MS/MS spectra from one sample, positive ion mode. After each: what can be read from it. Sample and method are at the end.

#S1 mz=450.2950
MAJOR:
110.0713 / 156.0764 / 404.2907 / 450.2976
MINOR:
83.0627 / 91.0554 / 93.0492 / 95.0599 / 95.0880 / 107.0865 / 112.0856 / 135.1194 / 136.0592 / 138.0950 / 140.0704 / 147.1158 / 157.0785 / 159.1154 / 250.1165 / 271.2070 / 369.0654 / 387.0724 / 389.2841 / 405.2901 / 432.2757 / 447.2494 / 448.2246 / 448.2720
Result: C24H40N3O5+; most likely C24H39N3O5 as [M+H]+. No structure assigned. Class: Carboxylic acids and derivatives. RT = 287 s.
Fragment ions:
- 450.2976 C24H40N3O5+ (precursor)
- 404.2907 C23H38N3O3+ (loss of CH2O2)
- 156.0764 C6H10N3O2+
- 147.1158 C11H15+
- 140.0704 C7H10NO2+
- 136.0592 C4H10NO4+
- 110.0713 C5H8N3+
- 95.0599 C5H7N2+

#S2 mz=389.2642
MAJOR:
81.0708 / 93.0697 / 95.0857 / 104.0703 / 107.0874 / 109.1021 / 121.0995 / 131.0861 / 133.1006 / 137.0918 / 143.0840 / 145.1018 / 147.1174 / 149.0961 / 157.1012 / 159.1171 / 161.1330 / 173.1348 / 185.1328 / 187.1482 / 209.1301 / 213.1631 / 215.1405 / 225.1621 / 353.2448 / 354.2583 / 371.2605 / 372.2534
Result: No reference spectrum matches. Formula: undetermined. Low-mass fragments fit 159.1171 C12H15+, 157.1012 C12H13+, 149.0961 C10H13O+, 133.1006 C10H13+, 131.0861 C10H11+, 104.0703 C4H10NO2+, 95.0857 C7H11+, 93.0697 C7H9+. RT = 289 s

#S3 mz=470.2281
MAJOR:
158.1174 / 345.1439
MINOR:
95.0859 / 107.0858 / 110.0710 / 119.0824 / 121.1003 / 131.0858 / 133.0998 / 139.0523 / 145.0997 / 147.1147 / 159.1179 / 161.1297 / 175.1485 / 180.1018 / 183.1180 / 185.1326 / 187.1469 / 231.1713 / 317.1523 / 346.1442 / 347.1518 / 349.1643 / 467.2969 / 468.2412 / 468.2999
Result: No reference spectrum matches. Formula: undetermined. Low-mass fragments fit 158.1174 C8H16NO2+, 110.0710 C5H8N3+, 107.0858 C8H11+, 95.0859 C7H11+. RT = 295 s

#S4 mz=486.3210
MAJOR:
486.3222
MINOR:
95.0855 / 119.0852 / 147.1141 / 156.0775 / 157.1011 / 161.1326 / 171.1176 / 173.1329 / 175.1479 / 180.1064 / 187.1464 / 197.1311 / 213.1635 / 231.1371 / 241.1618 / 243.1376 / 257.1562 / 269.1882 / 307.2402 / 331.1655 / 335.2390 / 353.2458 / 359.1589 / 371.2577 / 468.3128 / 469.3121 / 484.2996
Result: Ion formula probably C29H44NO5+. RT = 297 s

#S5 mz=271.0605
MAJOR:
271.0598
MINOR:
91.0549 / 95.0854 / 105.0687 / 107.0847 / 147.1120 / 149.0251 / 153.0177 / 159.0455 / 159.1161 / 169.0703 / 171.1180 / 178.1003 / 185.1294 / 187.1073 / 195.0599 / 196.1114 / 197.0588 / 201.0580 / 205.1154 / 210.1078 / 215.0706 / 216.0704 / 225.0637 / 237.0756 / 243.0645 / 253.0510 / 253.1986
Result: Ion formula C15H11O5+; adduct and structure open. RT = 300 s

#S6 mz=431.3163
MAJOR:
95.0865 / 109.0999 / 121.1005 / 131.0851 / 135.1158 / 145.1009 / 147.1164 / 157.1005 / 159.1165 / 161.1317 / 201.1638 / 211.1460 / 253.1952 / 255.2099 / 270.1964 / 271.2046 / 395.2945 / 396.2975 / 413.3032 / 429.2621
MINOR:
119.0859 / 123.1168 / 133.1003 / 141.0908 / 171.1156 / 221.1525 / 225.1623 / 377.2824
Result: Ion formula C27H43O4+; adduct and structure open. RT = 302 s.
Fragment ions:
- 413.3032 C27H41O3+ (loss of H2O)
- 395.2945 C27H39O2+ (loss of 2 H2O)
- 377.2824 C27H37O+ (loss of 3 H2O)
- 271.2046 C19H27O+
- 270.1964 C19H26O+•
- 255.2099 C19H27+
- 253.1952 C19H25+
- 225.1623 C17H21+
- 221.1525 C14H21O2+
- 201.1638 C15H21+
- 171.1156 C13H15+
- 161.1317 C12H17+
- 159.1165 C12H15+
- 157.1005 C12H13+
- 147.1164 C11H15+
- 145.1009 C11H13+
- 141.0908 C8H13O2+
- 135.1158 C10H15+
- 133.1003 C10H13+
- 131.0851 C10H11+
- 123.1168 C9H15+
- 121.1005 C9H13+
- 119.0859 C9H11+

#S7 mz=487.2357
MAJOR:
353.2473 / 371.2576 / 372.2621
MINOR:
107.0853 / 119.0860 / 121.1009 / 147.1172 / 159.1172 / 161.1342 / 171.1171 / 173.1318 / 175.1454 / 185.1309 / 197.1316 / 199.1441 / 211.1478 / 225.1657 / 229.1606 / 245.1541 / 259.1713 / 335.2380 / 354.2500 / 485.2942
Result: Ion formula probably C24H39O8S+. A better scan would help confirm this. Much of the strong signal is not assigned to this ion. RT = 306 s

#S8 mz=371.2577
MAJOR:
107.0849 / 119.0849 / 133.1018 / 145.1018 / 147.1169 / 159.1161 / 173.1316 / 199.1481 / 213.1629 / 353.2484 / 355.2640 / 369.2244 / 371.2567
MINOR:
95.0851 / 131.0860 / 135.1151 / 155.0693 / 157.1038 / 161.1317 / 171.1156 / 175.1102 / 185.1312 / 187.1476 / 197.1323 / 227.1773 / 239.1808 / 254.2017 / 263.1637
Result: C24H35O3+; most likely C24H38O5 as [M+H-2H2O]+. No structure assigned. RT = 307 s.
Fragment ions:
- 371.2567 C24H35O3+ (precursor)
- 353.2484 C24H33O2+ (loss of H2O)
- 263.1637 C16H23O3+
- 254.2017 C19H26+•
- 213.1629 C16H21+
- 199.1481 C15H19+
- 197.1323 C15H17+
- 187.1476 C14H19+
- 185.1312 C14H17+
- 173.1316 C13H17+
- 171.1156 C13H15+
- 161.1317 C12H17+
- 159.1161 C12H15+
- 155.0693 C8H11O3+
- 147.1169 C11H15+
- 145.1018 C11H13+
- 133.1018 C10H13+
- 131.0860 C10H11+
- 119.0849 C9H11+
- 107.0849 C8H11+
- 95.0851 C7H11+

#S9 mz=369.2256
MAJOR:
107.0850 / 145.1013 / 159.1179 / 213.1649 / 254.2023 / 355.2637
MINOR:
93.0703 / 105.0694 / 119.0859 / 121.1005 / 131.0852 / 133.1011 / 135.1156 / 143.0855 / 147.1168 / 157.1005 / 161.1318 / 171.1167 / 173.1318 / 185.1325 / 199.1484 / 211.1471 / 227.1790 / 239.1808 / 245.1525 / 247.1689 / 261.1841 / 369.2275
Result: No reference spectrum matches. Formula: undetermined. Low-mass fragments fit 173.1318 C13H17+, 171.1167 C13H15+, 161.1318 C12H17+, 157.1005 C12H13+, 147.1168 C11H15+, 145.1013 C11H13+, 143.0855 C11H11+, 135.1156 C10H15+, 133.1011 C10H13+, 131.0852 C10H11+, 121.1005 C9H13+, 119.0859 C9H11+, 107.0850 C8H11+, 105.0694 C8H9+, 93.0703 C7H9+. RT = 310 s

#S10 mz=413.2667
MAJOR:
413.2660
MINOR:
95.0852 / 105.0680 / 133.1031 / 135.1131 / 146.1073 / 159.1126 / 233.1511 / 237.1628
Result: Ion formula probably C24H38NaO4+. RT = 311 s

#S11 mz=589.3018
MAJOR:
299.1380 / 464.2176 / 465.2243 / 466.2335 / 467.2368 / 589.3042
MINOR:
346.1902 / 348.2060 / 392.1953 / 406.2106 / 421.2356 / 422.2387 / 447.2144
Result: C33H41N4O6+; most likely C33H40N4O6 as [M+H]+. No structure assigned. RT = 313 s.
Structure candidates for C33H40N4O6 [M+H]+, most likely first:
- CC=C1C(=CC2=NC(=Cc3[nH]c(CC4NC(=O)C(CC)=C4C)c(C)c3CCC(=O)O)C(CCC(=O)O)=C2C)NC(=O)C1C (in silico) 0.13
- something else 0.87
Fragment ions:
- 589.3042 C33H41N4O6+ (precursor)
- 466.2335 C26H32N3O5+
- 464.2176 C26H30N3O5+
- 447.2144 C28H31O5+
- 406.2106 C24H28N3O3+
- 392.1953 C23H26N3O3+
- 348.2060 C22H26N3O+
- 346.1902 C22H24N3O+
- 299.1380 C17H19N2O3+

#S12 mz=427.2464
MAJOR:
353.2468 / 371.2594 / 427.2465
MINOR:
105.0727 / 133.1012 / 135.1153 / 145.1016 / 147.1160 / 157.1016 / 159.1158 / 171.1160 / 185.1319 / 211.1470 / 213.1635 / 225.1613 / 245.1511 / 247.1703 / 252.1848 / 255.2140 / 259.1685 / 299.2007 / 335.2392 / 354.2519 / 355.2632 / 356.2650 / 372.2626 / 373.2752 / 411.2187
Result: Likely 3a-7,12-diketo-cholanic-acid, CC(CCC(=O)O)C1CCC2C3C(=O)CC4CC(O)CCC4(C)C3CC(=O)C12C or a close isomer (C24H36O5, [M+Na]+). Class: Steroids and steroid derivatives. Another ion of the same compound would help confirm this. RT = 314 s.
Fragment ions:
- 427.2465 C24H36NaO5+ (precursor)
- 353.2468 C24H33O2+ (loss of H3NaO3)
- 299.2007 C20H27O2+
- 259.1685 C17H23O2+
- 245.1511 C14H22NaO2+
- 213.1635 C16H21+
- 211.1470 C16H19+
- 185.1319 C14H17+
- 171.1160 C13H15+
- 159.1158 C12H15+
- 157.1016 C12H13+
- 147.1160 C11H15+
- 145.1016 C11H13+
- 133.1012 C10H13+

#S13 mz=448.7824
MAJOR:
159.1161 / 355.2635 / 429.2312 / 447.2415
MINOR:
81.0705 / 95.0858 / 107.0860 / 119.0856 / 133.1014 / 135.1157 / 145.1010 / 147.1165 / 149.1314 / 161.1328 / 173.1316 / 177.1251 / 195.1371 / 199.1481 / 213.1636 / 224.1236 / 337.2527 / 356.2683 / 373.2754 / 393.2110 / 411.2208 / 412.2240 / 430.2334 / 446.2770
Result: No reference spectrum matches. Formula: undetermined. Low-mass fragments fit 173.1316 C13H17+, 161.1328 C12H17+, 159.1161 C12H15+, 147.1165 C11H15+, 145.1010 C11H13+, 135.1157 C10H15+, 133.1014 C10H13+, 107.0860 C8H11+, 95.0858 C7H11+, 81.0705 C6H9+. RT = 324 s

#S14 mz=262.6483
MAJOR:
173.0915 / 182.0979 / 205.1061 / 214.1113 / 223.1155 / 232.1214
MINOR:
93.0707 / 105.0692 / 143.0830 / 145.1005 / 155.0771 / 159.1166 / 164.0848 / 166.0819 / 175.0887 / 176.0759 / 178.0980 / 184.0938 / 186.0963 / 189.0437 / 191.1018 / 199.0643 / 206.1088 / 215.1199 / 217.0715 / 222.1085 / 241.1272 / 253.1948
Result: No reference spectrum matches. Formula: undetermined. RT = 326 s

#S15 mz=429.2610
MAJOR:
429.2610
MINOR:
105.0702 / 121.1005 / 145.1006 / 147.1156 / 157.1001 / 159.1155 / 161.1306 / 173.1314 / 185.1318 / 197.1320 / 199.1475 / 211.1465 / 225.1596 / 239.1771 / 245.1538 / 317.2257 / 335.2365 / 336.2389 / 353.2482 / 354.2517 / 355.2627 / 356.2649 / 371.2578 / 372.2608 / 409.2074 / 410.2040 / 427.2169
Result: C24H38NaO5+; most likely C24H38O5 as [M+Na]+. No structure assigned. Class: Steroids and steroid derivatives. RT = 327 s.
Structure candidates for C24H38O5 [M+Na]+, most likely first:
- CC(CCC(=O)O)C1CCC2C3C(=O)C(O)C4CC(O)CCC4(C)C3CCC12C 0.06
- CC(CCC(=O)O)C1CCC2C3C(=CC(O)C12C)C1(C)CCC(O)CC1CC3O 0.05
- something else 0.89
Fragment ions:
- 429.2610 C24H38NaO5+ (precursor)
- 372.2608 C22H37NaO3+•
- 371.2578 C24H35O3+ (loss of H3NaO2)
- 355.2627 C24H35O2+ (loss of H3NaO3)
- 353.2482 C24H33O2+ (loss of H5NaO3)
- 335.2365 C24H31O+ (loss of H7NaO4)
- 245.1538 C16H21O2+
- 211.1465 C16H19+
- 199.1475 C15H19+
- 197.1320 C15H17+
- 185.1318 C14H17+
- 173.1314 C13H17+
- 159.1155 C12H15+
- 157.1001 C12H13+
- 147.1156 C11H15+
- 145.1006 C11H13+
- 121.1005 C9H13+
- 105.0702 C8H9+

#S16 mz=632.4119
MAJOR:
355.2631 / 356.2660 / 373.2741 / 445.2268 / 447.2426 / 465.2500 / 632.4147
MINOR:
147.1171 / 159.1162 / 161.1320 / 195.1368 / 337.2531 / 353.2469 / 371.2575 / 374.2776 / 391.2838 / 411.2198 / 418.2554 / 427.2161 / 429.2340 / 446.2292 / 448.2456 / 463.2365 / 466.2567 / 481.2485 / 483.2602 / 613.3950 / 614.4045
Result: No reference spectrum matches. Formula: undetermined. Low-mass fragments fit 161.1320 C12H17+, 159.1162 C12H15+, 147.1171 C11H15+. RT = 332 s

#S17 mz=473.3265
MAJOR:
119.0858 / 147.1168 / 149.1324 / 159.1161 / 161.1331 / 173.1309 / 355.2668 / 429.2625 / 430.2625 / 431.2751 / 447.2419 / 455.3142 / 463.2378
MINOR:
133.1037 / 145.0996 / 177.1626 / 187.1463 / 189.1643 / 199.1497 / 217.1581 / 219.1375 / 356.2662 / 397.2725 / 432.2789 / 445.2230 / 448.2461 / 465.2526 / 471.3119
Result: Ion formula C29H45O5+; adduct and structure open. A better scan would help confirm this. RT = 336 s

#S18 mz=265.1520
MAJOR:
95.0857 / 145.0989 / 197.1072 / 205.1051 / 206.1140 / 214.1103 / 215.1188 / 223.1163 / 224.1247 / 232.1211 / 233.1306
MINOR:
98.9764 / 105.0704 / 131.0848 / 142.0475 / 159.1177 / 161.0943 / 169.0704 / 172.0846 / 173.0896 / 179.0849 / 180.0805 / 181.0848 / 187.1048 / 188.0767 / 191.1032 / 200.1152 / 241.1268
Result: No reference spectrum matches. Formula: undetermined. Mass differences fit C6H6 to 187.1048. Low-mass fragments fit 131.0848 C10H11+, 95.0857 C7H11+. RT = 337 s

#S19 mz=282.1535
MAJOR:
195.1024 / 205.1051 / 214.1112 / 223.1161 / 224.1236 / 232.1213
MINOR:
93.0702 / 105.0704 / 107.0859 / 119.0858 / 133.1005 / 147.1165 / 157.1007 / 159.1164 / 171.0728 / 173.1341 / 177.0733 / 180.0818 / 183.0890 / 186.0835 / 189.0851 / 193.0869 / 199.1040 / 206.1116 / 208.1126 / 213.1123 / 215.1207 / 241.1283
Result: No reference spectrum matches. Formula: undetermined. Low-mass fragments fit 159.1164 C12H15+, 147.1165 C11H15+, 133.1005 C10H13+, 119.0858 C9H11+, 107.0859 C8H11+, 105.0704 C8H9+, 93.0702 C7H9+. RT = 340 s

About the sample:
Species: Mus musculus
Mass spectrometer: maXis
Study design: Untargeted LC-MS/MS metabolomics of mouse samples from a study of type I and type II natural killer T cells in non-alcoholic steatohepatitis.
Preparation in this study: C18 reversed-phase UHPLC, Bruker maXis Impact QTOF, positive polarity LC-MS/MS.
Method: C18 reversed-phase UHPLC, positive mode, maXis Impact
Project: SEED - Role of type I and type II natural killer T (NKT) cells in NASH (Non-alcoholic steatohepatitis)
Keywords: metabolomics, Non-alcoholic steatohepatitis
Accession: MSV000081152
